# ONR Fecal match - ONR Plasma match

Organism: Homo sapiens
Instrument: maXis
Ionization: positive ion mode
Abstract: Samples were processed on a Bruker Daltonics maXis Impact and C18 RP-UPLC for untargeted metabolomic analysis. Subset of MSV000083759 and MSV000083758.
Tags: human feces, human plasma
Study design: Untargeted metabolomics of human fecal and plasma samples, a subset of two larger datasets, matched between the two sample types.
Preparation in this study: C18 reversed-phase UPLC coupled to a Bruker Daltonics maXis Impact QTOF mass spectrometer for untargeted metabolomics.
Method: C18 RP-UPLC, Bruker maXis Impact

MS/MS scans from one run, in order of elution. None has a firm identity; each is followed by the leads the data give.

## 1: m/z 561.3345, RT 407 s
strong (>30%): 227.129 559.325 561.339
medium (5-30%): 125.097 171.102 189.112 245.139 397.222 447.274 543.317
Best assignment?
Small ions: 171.102 C9H15O3+.

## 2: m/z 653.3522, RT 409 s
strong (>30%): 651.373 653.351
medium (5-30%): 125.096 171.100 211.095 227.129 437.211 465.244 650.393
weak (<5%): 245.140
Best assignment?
The ion is C32H54NaO12+. Another ion of the same compound would help confirm this.

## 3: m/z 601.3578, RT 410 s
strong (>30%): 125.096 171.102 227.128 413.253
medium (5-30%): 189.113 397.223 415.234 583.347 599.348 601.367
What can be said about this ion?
Losses from the precursor: H2O to 583.347. Small ions: 171.102 C9H15O3+.

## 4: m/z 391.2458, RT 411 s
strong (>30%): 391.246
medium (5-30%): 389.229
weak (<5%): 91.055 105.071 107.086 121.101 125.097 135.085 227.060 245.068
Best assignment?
Best ion formula, uncertain: C21H36NaO5+.

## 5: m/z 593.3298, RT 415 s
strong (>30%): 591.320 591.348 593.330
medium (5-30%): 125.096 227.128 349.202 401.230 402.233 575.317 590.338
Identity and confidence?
No confident match or formula.

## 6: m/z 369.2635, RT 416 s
strong (>30%): 151.112 [C10H15O+] 161.133 [C12H17+] 165.127 [C11H17O+] 277.217 [C18H29O2+ (C3H8O3 lost)]
medium (5-30%): 91.056 93.071 [C7H9+] 95.049 [C6H7O+] 107.086 [C8H11+] 133.102 [C10H13+] 179.144 [C12H19O+]
What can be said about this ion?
Probably MG 18:3;O, C21H36O5, as [M+H]+. (p = 0.72)

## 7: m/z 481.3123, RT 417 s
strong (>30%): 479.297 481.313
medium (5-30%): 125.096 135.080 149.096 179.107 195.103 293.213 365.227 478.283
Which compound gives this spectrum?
No annotation.

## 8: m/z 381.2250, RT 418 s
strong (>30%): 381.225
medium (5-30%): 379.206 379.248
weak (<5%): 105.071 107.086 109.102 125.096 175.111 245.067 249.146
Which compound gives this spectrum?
Small ions: 107.086 C8H11+.
